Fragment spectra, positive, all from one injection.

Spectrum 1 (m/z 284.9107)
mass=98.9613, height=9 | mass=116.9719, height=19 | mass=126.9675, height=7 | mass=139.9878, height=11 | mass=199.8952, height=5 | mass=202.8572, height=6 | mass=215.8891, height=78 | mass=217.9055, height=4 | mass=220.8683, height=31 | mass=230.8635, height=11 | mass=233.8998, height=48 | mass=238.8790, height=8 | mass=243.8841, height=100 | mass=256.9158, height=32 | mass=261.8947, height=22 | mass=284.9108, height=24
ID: Likely inorganic or metal-containing ion. (p = 0.80). tR 7.3 min. Collision energy 30.

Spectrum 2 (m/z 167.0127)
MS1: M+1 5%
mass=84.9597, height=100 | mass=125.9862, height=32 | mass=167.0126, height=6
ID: Probably not a sample metabolite as such: calcium adduct ion, CaC5H7N2O2+. (p = 0.89). tR 7.4 min. Collision energy 30.

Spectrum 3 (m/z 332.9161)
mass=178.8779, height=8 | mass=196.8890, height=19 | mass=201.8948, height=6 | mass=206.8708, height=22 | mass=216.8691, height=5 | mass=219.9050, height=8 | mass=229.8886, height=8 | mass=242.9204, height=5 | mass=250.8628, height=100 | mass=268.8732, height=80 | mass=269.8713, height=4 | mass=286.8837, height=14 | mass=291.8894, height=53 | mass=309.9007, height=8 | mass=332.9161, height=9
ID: Likely inorganic or metal-containing ion. (p = 0.80). tR 7.4 min. Collision energy 30.

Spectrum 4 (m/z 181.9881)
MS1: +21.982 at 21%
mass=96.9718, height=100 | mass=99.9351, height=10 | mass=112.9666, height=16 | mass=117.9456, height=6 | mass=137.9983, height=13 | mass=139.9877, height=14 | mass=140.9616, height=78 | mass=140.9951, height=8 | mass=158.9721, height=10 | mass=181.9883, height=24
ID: Likely inorganic or metal-containing ion. (p = 0.80). tR 7.4 min. Collision energy 30.

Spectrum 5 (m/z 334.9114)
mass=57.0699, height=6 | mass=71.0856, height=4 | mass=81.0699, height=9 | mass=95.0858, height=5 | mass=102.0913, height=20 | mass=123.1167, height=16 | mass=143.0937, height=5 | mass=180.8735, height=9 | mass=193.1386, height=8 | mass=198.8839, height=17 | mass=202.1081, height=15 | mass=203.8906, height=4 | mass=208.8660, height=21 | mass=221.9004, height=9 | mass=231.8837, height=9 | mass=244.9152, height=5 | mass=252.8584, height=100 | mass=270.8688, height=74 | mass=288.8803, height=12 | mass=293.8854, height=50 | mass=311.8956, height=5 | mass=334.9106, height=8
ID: Likely inorganic or metal-containing ion. (p = 0.80). tR 7.4 min. Collision energy 30.

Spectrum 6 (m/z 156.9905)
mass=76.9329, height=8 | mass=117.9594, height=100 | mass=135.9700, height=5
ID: Likely inorganic or metal-containing ion. (p = 0.80). tR 7.4 min. Collision energy 30.

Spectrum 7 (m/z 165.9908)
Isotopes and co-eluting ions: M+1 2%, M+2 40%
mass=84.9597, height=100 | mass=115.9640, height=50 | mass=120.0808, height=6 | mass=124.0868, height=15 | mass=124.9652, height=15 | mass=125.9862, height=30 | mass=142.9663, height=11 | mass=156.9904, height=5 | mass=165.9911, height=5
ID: Likely inorganic or metal-containing ion. (p = 0.80). tR 7.4 min. Collision energy 30.

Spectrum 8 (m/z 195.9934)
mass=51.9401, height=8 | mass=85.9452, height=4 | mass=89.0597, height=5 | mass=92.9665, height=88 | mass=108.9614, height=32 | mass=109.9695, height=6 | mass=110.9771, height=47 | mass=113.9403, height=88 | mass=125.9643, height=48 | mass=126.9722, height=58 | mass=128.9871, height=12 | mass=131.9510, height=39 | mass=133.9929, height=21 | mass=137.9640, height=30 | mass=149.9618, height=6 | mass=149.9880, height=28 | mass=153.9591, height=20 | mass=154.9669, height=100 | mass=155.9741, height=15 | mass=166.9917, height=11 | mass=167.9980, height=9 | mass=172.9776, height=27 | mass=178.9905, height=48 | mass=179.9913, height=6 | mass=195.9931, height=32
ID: Likely inorganic or metal-containing ion. (p = 0.80). tR 7.4 min. Collision energy 30.

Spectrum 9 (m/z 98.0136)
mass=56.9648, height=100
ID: Likely inorganic or metal-containing ion. (p = 0.65). tR 7.4 min. Collision energy 30.

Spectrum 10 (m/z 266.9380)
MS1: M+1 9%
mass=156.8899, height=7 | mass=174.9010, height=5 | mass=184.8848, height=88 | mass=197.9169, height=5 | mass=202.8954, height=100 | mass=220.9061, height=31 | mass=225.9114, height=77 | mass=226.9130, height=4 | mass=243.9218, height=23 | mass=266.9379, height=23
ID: Likely inorganic or metal-containing ion. (p = 0.80). tR 7.4 min. Collision energy 30.

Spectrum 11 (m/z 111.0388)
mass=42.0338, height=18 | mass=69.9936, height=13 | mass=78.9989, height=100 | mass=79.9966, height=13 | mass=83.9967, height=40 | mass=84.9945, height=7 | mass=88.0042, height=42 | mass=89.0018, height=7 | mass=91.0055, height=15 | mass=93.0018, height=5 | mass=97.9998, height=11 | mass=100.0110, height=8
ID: Fragments with one fitting formula: 42.0338 C2H4N+. The spectrum may be mixed. tR 7.4 min. Collision energy 30.

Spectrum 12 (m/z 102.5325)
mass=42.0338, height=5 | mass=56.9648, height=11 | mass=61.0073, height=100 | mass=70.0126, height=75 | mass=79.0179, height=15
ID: Unknown. The spectrum may be mixed. tR 7.4 min. Collision energy 30.

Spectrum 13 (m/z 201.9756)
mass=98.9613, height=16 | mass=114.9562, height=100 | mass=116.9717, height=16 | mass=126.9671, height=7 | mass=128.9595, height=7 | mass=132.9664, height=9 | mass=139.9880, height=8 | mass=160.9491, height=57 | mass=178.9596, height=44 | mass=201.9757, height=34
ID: Likely inorganic or metal-containing ion. (p = 0.80). tR 7.4 min. Collision energy 30.

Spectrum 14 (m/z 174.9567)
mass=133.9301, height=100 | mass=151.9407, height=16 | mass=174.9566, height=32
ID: Likely inorganic or metal-containing ion. (p = 0.80). tR 7.4 min. Collision energy 30.

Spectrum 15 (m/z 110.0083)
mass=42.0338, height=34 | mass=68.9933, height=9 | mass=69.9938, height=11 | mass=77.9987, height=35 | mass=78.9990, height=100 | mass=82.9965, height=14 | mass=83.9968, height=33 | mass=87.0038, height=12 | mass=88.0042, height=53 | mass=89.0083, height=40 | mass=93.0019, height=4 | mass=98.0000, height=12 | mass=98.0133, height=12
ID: Not annotated. The spectrum may be mixed. tR 7.4 min. Collision energy 30.

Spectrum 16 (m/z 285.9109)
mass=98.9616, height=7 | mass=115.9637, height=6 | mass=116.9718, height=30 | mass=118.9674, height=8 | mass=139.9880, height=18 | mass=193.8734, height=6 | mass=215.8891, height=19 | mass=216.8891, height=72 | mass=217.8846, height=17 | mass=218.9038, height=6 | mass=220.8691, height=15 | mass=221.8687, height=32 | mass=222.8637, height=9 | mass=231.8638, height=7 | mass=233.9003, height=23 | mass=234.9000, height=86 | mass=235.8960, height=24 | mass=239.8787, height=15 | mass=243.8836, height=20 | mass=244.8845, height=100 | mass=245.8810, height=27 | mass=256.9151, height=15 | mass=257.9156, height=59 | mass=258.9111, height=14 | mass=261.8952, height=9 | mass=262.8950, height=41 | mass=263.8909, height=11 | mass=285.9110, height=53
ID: Likely inorganic or metal-containing ion. (p = 0.80). tR 7.4 min. Collision energy 30.

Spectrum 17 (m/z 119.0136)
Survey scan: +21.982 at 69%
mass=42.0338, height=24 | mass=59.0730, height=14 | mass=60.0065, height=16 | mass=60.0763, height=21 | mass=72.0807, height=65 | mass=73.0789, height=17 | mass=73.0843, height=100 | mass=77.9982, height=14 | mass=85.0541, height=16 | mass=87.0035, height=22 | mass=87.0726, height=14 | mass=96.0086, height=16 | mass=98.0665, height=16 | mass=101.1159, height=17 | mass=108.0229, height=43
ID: Fragments with one fitting formula: 42.0338 C2H4N+. tR 7.4 min. Collision energy 30.

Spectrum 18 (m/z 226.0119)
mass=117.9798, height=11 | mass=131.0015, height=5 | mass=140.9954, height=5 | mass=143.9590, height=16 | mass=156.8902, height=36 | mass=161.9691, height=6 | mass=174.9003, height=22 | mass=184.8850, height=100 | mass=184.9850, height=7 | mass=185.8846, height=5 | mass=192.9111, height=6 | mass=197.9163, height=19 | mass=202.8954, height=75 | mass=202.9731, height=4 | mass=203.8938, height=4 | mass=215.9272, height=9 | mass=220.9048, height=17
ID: Likely inorganic or metal-containing ion. (p = 0.65) The spectrum may be mixed. tR 7.4 min. Collision energy 30.

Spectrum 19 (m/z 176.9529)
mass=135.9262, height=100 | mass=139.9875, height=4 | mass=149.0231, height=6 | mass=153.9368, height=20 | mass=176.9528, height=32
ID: Likely inorganic or metal-containing ion. (p = 0.80). tR 7.4 min. Collision energy 30.

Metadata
Species: Lacticaseibacillus casei
Instrument: Thermo Orbitrap Exploris 120
Genotype: evolved strain
Method: positive ion mode, reversed phase
Dose: 1.5 mM
Material: bacterial cells
Time: 2 hours
Medium: MRS
Treatment: hydrogen peroxide oxidative stress
Data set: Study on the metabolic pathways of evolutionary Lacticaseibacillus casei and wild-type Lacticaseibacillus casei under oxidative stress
